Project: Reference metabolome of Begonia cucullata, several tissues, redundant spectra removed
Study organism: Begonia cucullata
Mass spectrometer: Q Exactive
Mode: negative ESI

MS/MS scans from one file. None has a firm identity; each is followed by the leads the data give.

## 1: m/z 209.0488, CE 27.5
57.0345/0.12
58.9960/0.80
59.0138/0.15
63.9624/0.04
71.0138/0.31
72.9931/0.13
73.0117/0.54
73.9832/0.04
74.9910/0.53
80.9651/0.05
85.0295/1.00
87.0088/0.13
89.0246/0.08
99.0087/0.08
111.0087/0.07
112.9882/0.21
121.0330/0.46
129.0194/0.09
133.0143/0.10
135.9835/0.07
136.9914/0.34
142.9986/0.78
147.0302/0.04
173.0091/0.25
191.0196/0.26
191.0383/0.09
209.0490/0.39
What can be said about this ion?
Small ions: 89.0246 C3H5O3-, 87.0088 C3H3O3-, 85.0295 C4H5O2-, 72.9931 C2HO3-, 71.0138 C3H3O2-, 59.0138 C2H3O2-, 57.0345 C3H5O-.

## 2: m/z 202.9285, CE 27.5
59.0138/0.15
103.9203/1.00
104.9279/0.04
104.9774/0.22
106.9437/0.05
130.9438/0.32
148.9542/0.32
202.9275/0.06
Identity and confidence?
Likely inorganic or metal-containing ion. (p = 0.65)

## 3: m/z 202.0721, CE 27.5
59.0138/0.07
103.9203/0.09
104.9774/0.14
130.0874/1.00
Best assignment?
Tentative formulas, best first: C8H12NO5-, score 0.89. Assuming C8H12NO5-: assigned ions: 130.0874 C6H12NO2-, 59.0138 C2H3O2-.

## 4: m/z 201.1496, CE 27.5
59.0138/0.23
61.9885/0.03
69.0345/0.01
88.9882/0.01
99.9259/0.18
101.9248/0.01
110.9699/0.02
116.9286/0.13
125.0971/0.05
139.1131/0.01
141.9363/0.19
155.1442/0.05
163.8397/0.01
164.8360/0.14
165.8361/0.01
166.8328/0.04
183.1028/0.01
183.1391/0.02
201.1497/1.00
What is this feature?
The ion is C11H21O3-.

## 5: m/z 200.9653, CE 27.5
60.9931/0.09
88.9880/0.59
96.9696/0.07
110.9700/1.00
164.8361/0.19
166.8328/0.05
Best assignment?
Likely inorganic or metal-containing ion. (p = 0.80)

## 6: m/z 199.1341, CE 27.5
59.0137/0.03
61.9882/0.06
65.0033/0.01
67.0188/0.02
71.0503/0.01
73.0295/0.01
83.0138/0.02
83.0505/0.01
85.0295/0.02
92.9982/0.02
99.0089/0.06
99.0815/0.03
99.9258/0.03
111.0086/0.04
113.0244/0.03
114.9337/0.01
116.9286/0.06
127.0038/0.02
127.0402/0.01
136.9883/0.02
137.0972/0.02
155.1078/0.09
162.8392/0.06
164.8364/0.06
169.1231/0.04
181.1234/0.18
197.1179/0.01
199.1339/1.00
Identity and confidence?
Best ion formula, uncertain: C11H19O3-. This spectrum alone may not be enough to confirm it. (p = 0.84).
Peaks: m/z 199.1339 C11H19O3- precursor | m/z 181.1234 C11H17O2- loss of H2O | m/z 169.1231 C10H17O2- loss of CH2O | m/z 155.1078 C9H15O2- loss of C2H4O | m/z 137.0972 C9H13O- loss of C2H6O2 | m/z 127.0402 C6H7O3- loss of C5H12 | m/z 113.0244 C5H5O3- loss of C6H14 | m/z 99.0815 C6H11O- | m/z 99.0089 C4H3O3- | m/z 85.0295 C4H5O2- | m/z 83.0505 C5H7O- | m/z 83.0138 C4H3O2- | m/z 73.0295 C3H5O2- | m/z 71.0503 C4H7O- | m/z 67.0188 C4H3O- | m/z 65.0033 C4HO- | m/z 59.0137 C2H3O2-

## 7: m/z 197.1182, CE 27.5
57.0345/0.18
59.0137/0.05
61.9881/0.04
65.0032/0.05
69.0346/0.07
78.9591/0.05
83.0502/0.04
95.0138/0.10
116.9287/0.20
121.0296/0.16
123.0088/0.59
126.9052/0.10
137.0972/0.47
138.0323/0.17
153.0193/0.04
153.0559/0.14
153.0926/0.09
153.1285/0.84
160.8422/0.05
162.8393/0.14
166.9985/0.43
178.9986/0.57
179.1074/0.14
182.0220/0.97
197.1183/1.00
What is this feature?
The ion is C11H17O3-.

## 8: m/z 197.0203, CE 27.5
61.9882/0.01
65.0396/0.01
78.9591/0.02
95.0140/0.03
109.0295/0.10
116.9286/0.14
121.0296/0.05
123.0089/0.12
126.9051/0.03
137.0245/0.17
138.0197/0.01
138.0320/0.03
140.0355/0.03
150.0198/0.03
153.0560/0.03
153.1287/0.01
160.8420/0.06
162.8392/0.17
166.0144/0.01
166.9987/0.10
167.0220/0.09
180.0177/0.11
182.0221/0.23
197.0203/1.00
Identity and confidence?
The ion is C7H5N2O5-.

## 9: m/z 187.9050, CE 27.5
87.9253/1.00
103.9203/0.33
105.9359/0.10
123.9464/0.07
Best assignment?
Likely inorganic or metal-containing ion. (p = 0.65)

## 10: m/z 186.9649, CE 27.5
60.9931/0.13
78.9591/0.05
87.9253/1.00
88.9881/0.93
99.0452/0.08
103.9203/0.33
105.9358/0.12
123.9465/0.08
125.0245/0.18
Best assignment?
Likely inorganic or metal-containing ion. (p = 0.80)

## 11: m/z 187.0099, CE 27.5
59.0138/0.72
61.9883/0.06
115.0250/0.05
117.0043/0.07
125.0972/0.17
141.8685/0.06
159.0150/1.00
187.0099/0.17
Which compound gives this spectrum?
Losses from the precursor: CO to 159.0150.

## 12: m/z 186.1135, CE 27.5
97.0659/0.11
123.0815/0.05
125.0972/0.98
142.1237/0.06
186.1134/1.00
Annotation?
[M-H]- of C9H17NO3; best candidate, uncertain: 9-amino-9-oxononanoic acid, NC(=O)CCCCCCCC(=O)O. (p = 0.60).
Peaks: m/z 186.1134 C9H16NO3- precursor | m/z 142.1237 C8H16NO- loss of CO2 | m/z 125.0972 C8H13O- loss of CH3NO2 | m/z 123.0815 C8H11O- loss of CH5NO2 | m/z 97.0659 C6H9O- loss of C3H7NO2
Structure candidates for C9H17NO3 [M-H]-, most likely first: 60% 9-amino-9-oxononanoic acid, NC(=O)CCCCCCCC(=O)O | 4% 8-amino-2-methyl-8-oxooctanoic acid, CC(CCCCCC(N)=O)C(=O)O | 36% other

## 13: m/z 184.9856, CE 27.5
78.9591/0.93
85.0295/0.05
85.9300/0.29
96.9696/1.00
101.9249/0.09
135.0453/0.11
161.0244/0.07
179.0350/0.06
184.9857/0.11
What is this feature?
Likely inorganic or metal-containing ion. (p = 0.80)

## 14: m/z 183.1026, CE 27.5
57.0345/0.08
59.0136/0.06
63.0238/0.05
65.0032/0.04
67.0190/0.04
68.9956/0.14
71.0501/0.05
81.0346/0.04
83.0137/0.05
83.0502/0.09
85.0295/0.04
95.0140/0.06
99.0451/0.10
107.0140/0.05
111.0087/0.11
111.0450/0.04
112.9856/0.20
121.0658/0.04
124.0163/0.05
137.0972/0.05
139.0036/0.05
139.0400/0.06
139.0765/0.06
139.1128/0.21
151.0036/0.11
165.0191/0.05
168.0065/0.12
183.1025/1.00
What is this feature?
Best ion formula, uncertain: C10H15O3-. (p = 0.78).
Peaks: m/z 183.1025 C10H15O3- precursor | m/z 139.1128 C9H15O- loss of CO2 | m/z 139.0765 C8H11O2- loss of C2H4O | m/z 139.0400 C7H7O3- loss of C3H8 | m/z 137.0972 C9H13O- loss of CH2O2 | m/z 121.0658 C8H9O- loss of C2H6O2 | m/z 111.0450 C6H7O2- loss of C4H8O | m/z 111.0087 C5H3O3- loss of C5H12 | m/z 99.0451 C5H7O2- loss of C5H8O | m/z 95.0140 C5H3O2- loss of C5H12O | m/z 85.0295 C4H5O2- loss of C6H10O | m/z 83.0502 C5H7O- | m/z 83.0137 C4H3O2- | m/z 81.0346 C5H5O- | m/z 71.0501 C4H7O- | m/z 67.0190 C4H3O- | m/z 65.0032 C4HO- | m/z 63.0238 C5H3- | m/z 59.0136 C2H3O2- | m/z 57.0345 C3H5O-

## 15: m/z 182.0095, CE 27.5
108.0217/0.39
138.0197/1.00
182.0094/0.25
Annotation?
[M-H]- of C7H5NO5; a weak lead is 5-Nitrosalicylic acid, O=C(O)c1cc([N+](=O)[O-])ccc1O or something close to it. Class: Benzene and substituted derivatives. (p = 0.55).
Peaks: m/z 182.0094 C7H4NO5- precursor | m/z 138.0197 C6H4NO3- loss of CO2 | m/z 108.0217 C6H4O2-•
Structure candidates for C7H5NO5 [M-H]-, most likely first: 22% 5-Nitrosalicylic acid, O=C(O)c1cc([N+](=O)[O-])ccc1O | 15% 4-hydroxy-3-nitrobenzoic acid, O=C(O)c1ccc(O)c([N+](=O)[O-])c1 | 4% 2-hydroxy-3-nitrobenzoic acid, O=C(O)c1cccc([N+](=O)[O-])c1O | 59% other

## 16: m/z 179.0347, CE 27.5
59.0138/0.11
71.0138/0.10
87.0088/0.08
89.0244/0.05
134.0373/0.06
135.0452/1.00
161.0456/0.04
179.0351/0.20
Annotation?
Likely Caffeic acid, O=C(O)C=Cc1ccc(O)c(O)c1 (C9H8O4, [M-H]-). Class: Cinnamic acids and derivatives. (p = 0.86).
Peaks: m/z 179.0351 C9H7O4- precursor | m/z 135.0452 C8H7O2- loss of CO2 | m/z 87.0088 C3H3O3- loss of C6H4O | m/z 71.0138 C3H3O2- | m/z 59.0138 C2H3O2- acetate or sugar cross-ring ion
Structure candidates for C9H8O4 [M-H]-, most likely first: 86% Caffeic acid, O=C(O)C=Cc1ccc(O)c(O)c1 | 14% other

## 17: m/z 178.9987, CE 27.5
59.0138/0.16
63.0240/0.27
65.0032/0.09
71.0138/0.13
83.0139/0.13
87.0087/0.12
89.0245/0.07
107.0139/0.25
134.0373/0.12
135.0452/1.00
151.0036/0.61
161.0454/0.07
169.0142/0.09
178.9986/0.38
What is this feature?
C8H3O5-; most likely C8H4O5 as [M-H]-. No structure assigned.

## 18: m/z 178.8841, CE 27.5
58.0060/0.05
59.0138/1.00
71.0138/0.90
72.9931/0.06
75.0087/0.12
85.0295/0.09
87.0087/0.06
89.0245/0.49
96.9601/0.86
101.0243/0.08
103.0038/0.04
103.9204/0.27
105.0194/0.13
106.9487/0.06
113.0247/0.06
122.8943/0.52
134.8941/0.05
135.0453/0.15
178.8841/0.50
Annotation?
No confident match or formula.

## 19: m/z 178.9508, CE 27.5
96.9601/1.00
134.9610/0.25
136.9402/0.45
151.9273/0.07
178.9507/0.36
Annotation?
Likely inorganic or metal-containing ion. (p = 0.80)
